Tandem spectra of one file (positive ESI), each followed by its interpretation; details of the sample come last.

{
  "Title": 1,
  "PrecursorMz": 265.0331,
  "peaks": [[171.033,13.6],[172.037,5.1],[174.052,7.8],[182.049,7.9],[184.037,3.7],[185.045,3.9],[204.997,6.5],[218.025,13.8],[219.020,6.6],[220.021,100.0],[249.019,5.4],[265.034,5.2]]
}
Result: Probably not a sample metabolite as such: iron adduct ion, FeC10H15N3S+. Estimated probability 0.67. It comes off at 303 s.

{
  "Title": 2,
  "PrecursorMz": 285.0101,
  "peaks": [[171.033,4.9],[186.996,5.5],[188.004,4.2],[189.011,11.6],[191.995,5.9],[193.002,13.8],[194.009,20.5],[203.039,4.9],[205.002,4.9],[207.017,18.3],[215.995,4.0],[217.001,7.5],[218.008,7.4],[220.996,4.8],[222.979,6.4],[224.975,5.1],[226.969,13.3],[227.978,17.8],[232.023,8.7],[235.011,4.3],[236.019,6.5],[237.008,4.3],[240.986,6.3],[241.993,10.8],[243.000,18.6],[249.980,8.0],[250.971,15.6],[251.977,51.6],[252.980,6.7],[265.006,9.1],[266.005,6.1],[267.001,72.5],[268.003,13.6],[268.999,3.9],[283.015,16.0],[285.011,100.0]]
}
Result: Mass differences fit H2O to 267.001, C2H2O to 243.000. It comes off at 397 s.

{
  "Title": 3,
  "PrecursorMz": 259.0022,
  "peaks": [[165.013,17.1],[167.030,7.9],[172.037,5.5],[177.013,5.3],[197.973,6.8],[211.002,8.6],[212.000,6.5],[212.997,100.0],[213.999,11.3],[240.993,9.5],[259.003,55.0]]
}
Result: Mass differences fit CH2O2 to 212.997. Candidate ion formulas, none certain: C8H7N2O6S+ 0.17. It comes off at 305 s.

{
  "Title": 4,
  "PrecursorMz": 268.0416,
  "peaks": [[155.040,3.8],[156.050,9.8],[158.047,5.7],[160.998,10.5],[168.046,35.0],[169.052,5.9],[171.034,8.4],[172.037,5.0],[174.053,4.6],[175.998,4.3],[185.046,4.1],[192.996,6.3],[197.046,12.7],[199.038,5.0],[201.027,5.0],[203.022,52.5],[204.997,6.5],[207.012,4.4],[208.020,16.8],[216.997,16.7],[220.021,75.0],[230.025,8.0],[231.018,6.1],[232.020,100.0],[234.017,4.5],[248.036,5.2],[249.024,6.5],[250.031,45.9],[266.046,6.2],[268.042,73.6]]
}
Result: Mass differences fit H2O to 250.031, 2 H2O to 232.020, C2H4O2 to 208.020. It comes off at 245 s.

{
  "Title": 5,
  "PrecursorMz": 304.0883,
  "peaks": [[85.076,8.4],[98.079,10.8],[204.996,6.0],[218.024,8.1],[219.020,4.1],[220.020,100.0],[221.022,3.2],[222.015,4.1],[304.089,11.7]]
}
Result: Small ions: 85.076 C4H9N2+. Candidate ion formulas, none certain: C9H14N5O7+ 0.12. It comes off at 442 s.

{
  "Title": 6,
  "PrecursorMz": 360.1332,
  "peaks": [[68.049,4.1,"C4H6N+"],[70.065,21.0,"C4H8N+"],[81.070,5.4,"C6H9+"],[85.076,4.2,"C4H9N2+"],[86.060,45.3,"C4H8NO+"],[95.086,7.0,"C7H11+"],[97.076,4.2,"C5H9N2+"],[114.055,35.0,"C5H8NO2+"],[116.070,22.0,"C5H10NO2+"],[119.049,3.8],[123.117,5.6],[131.081,30.0],[132.064,5.9,"C5H10NO3+"],[145.050,4.9],[149.092,4.4],[167.060,100.0,"C11H7N2+"],[168.063,10.7],[177.087,6.1],[185.071,50.7,"C11H9N2O+"],[186.074,3.7],[195.056,13.0,"C12H7N2O+"],[202.106,4.3],[213.066,7.0,"C12H9N2O2+"],[314.129,8.6,"C20H16N3O+"],[360.132,5.0,"C21H18N3O3+ precursor"]]
}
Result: Tentative composition C21H18N3O3+. Estimated probability 0.73. It comes off at 618 s.
Candidates for C21H17N3O3 [M+H]+, with the chance of each: O=C(NC(Cc1ccccc1)C(=O)O)c1cc2c(cn1)[nH]c1ccccc12: 10% | O=C(NC(Cc1ccccc1)C(=O)O)c1nccc2c1[nH]c1ccccc12: 4% | other: 86%

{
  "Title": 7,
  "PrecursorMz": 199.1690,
  "peaks": [[69.070,31.1,"C5H9+"],[83.085,3.3],[111.117,100.0,"C8H15+"],[112.120,10.6],[199.171,3.6,"C12H23O2+ precursor"]]
}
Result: Ion C12H23O2+, likely [M+H]+ of C12H22O2; structure open. Estimated probability 0.78. It comes off at 789 s.
Candidates, with the chance of each: 1-Octen-3-yl butyrate, C=CC(CCCCC)OC(=O)CCC as [M+H]+: 37% | CC(C)C(=O)OCC(C)(C)C(O)C(C)C as [M+H-H2O]+: 3% | other: 60%

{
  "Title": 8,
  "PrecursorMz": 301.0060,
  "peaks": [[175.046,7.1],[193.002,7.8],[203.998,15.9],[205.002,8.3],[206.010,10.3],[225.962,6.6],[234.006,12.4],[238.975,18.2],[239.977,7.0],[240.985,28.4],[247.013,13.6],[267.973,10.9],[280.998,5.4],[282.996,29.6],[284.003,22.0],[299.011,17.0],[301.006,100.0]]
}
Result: Mass differences fit H2O to 282.996, C2H4O2 to 240.985. It comes off at 306 s.

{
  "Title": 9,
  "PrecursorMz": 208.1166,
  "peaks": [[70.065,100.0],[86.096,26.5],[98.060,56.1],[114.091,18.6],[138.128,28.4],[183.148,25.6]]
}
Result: Small ions: 138.128 C9H16N+, 114.091 C6H12NO+, 86.096 C5H12N+, 70.065 C4H8N+. Commonly read as 86.096 (leucine or isoleucine immonium), 70.065 (proline immonium), though other structures fit. Candidate ion formulas, none certain: C8H18NO5+ 0.27. It comes off at 240 s.

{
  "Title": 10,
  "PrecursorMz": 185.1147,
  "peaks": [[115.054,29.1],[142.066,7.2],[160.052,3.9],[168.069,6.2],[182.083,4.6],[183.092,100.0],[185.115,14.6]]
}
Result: No annotation. It comes off at 270 s.

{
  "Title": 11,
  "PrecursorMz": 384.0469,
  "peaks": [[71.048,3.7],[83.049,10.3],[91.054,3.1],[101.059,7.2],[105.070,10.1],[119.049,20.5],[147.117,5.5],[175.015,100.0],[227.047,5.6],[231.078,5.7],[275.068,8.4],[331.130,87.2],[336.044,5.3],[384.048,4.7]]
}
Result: Small ions: 147.117 C11H15+, 105.070 C8H9+, 83.049 C5H7O+. It comes off at 592 s.

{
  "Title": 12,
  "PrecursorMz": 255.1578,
  "peaks": [[81.070,9.3,"C6H9+"],[83.085,4.6,"C6H11+"],[93.069,5.7,"C7H9+"],[95.085,10.7,"C7H11+"],[107.085,14.3,"C8H11+"],[109.101,38.5,"C8H13+"],[111.080,14.9,"C7H11O+"],[123.117,5.7,"C9H15+"],[125.096,7.7,"C8H13O+"],[135.080,9.0,"C9H11O+"],[137.096,14.2,"C9H13O+"],[139.074,13.7,"C8H11O2+"],[149.132,16.2,"C11H17+"],[151.148,14.6,"C11H19+"],[153.091,5.3,"C9H13O2+"],[167.143,11.9,"C11H19O+"],[191.144,5.1],[193.159,5.0,"C13H21O+"],[195.138,100.0,"C12H19O2+"],[196.141,9.7],[205.001,8.2],[224.953,6.3],[239.977,5.8],[253.177,7.4],[255.159,20.2,"C14H23O4+ precursor"]]
}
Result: Ion C14H23O4+, likely [M+H]+ of C14H22O4; structure open. Estimated probability 0.88. It comes off at 489 s.

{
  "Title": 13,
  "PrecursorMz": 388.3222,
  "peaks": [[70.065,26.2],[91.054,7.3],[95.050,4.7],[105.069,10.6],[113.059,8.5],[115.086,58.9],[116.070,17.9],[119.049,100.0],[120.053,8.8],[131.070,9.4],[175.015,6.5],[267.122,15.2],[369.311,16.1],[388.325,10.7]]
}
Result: Ion C21H43N2O4+, likely [M+H]+ of C21H42N2O4; structure open. What was isolated is the M+1 isotope of that ion. Estimated probability 0.73. It comes off at 619 s.

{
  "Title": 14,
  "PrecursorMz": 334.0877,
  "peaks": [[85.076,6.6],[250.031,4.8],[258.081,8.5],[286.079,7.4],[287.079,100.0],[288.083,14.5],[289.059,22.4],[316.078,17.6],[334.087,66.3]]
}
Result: Mass differences fit H2O to 316.078. Small ions: 85.076 C4H9N2+. It comes off at 446 s.

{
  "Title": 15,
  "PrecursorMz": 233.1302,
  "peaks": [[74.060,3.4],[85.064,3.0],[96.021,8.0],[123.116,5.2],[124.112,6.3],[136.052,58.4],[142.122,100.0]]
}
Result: Small ions: 124.112 C8H14N+, 123.116 C9H15+. It comes off at 378 s.

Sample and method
Organism or sample type: Burkholderia cenocepacia
Mass spectrometer: impact II
Extract: ethyl acetate
Medium: M9 minimal medium
Strain: K56-2
Method: positive mode, impact II
Genotype: hmgA mutant (pyomelanin-producing)
Data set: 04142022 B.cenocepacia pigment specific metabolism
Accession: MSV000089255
